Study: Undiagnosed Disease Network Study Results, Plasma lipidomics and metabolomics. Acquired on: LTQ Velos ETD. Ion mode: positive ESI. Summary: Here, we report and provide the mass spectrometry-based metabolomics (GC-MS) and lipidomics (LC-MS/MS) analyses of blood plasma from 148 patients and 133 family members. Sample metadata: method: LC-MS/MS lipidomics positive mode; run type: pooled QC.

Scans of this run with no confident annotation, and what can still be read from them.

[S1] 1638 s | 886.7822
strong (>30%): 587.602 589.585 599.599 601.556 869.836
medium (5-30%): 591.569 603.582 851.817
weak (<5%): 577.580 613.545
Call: Best ion formula, uncertain: C56H104NO6+.

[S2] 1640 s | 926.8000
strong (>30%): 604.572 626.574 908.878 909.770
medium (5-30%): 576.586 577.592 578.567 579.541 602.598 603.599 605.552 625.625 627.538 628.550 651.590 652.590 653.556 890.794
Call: Best ion formula, uncertain: C59H106NO6+. The selected precursor is its M+2 isotope peak.

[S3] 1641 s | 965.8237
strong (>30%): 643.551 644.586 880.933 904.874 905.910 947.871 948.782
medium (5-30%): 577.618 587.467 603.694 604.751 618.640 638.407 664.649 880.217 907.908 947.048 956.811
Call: Best ion formula, uncertain: C61H109N2O6+. This ion alone may not settle the call.

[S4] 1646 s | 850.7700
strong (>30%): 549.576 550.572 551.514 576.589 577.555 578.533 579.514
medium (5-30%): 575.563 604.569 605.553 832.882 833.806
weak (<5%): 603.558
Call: Best ion formula, uncertain: C53H102NO6+. The selected precursor is its M+2 isotope peak.

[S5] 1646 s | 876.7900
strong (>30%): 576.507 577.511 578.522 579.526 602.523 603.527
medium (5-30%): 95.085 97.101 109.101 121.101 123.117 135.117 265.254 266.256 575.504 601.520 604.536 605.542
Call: Best ion formula, uncertain: C55H104NO6+. The selected precursor is its M+2 isotope peak.

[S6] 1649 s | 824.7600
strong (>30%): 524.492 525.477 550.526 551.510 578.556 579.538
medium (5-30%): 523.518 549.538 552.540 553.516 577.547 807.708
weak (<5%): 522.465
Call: Best ion formula, uncertain: C51H100NO6+. The selected precursor is its M+2 isotope peak.

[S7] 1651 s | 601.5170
strong (>30%): 95.085 [C7H11+] 601.520 [precursor]
medium (5-30%): 93.070 [C7H9+] 97.101 [C7H13+] 107.086 [C8H11+] 109.101 [C8H13+] 111.117 [C8H15+] 121.101 [C9H13+] 123.117 [C9H15+] 135.117 [C10H15+] 137.133 [C10H17+] 149.133 [C11H17+] 163.148 [C12H19+] 245.227 [C18H29+] 247.242 [C18H31+] 263.237 [C18H31O+] 265.253 [C18H33O+] 545.494 [C36H65O3+ loss of C3H4O]
Call: Best ion formula, uncertain: C39H69O4+.

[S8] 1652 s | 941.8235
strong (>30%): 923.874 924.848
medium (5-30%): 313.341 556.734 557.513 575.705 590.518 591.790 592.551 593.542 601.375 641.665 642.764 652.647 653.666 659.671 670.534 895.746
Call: Best ion formula, uncertain: C59H109N2O6+. This ion alone may not settle the call.

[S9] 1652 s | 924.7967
strong (>30%): 577.569 [C42H73+] 603.574 [C43H73N+•] 907.834
medium (5-30%): 313.264 605.593 623.546 625.554 [C42H73O3+] 627.577 651.577
weak (<5%): 287.228 889.906
Call: Best ion formula, uncertain: C59H106NO6+. This scan alone may not settle the call.

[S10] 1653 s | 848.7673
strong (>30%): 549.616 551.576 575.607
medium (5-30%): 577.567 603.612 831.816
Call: Best ion formula, uncertain: C53H102NO6+. This scan alone may not settle the call.

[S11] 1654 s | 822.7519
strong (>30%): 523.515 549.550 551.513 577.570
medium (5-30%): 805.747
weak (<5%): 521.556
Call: Best ion formula, uncertain: C51H100NO6+. This scan alone may not settle the call.

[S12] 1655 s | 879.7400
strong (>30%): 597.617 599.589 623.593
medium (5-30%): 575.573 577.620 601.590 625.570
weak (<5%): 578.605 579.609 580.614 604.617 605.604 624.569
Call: The ion is C55H100NaO6+. This scan alone may not settle the call.

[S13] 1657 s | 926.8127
strong (>30%): 603.540 627.555 [C38H75O6+] 909.772
medium (5-30%): 577.546 601.549 625.557 [C42H73O3+] 629.501 [C39H67NO5+•] 653.555 891.812
weak (<5%): 599.547 631.578 910.494
Call: Best ion formula, uncertain: C59H108NO6+. This scan alone may not settle the call.

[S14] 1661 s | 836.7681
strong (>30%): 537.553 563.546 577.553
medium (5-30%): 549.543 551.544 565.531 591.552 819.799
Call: The ion is C52H102NO6+. This scan alone may not settle the call.

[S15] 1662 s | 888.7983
strong (>30%): 589.590 [C40H77O2+] 591.495 601.553 [C40H73O3+] 603.502 871.766
medium (5-30%): 575.555 615.542 853.770
Call: Best ion formula, uncertain: C56H106NO6+.

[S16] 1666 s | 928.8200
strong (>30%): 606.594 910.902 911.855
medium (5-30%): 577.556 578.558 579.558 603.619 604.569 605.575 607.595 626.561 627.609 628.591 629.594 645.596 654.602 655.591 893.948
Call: Best ion formula, uncertain: C59H108NO6+. The selected precursor is its M+2 isotope peak.

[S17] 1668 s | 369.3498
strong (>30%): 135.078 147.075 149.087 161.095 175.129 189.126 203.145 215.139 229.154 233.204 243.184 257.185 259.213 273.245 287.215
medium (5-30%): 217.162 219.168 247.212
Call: The ion is C27H45+. This scan alone may not settle the call. Much of the strong signal is not assigned to this ion.

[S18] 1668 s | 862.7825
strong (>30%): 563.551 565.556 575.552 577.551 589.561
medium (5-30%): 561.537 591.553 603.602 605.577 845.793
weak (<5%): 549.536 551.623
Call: The ion is C54H104NO6+. This scan alone may not settle the call.

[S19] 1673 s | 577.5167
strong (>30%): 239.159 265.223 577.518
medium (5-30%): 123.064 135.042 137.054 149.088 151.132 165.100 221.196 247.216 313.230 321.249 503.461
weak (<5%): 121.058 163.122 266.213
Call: The ion is C37H69O4+. This scan alone may not settle the call. Much of the strong signal is not assigned to this ion.

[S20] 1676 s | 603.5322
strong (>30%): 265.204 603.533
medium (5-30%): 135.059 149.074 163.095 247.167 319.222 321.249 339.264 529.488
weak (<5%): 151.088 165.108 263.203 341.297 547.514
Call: The ion is C39H71O4+. This scan alone may not settle the call. Much of the strong signal is not assigned to this ion.

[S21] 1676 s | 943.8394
strong (>30%): 645.669 [C43H85N2O+] 646.622 925.765 926.820 [C59H108NO6+ loss of NH3]
medium (5-30%): 591.518 592.712 593.689 600.373 602.490 [C38H66O5+•] 603.514 621.588 [C43H75NO+•] 643.653 [C43H83N2O+] 647.662 654.596 [C44H78O3+•] 656.680 657.793 659.366 660.515
Call: Best ion formula, uncertain: C59H111N2O6+. This ion alone may not settle the call.

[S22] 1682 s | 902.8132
strong (>30%): 601.681 603.632 605.577
medium (5-30%): 629.623 [C43H81O2+] 885.872
weak (<5%): 577.612 867.879
Call: The ion is C57H108NO6+. This scan alone may not settle the call.

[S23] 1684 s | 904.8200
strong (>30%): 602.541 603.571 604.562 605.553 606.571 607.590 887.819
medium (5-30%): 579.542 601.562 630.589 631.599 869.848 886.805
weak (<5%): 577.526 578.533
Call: Best ion formula, uncertain: C57H108NO6+. The selected precursor is its M+2 isotope peak.

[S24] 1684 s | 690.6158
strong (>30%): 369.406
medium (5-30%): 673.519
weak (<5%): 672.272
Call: Best ion formula, uncertain: C47H80NO2+. This scan alone may not settle the call.

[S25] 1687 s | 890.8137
strong (>30%): 591.560 603.538 [C39H71O4+]
medium (5-30%): 577.522 [C37H69O4+] 589.642 605.522 617.536 [C39H71NO4+•] 873.774
Call: Best ion formula, uncertain: C56H108NO6+. This scan alone may not settle the call.
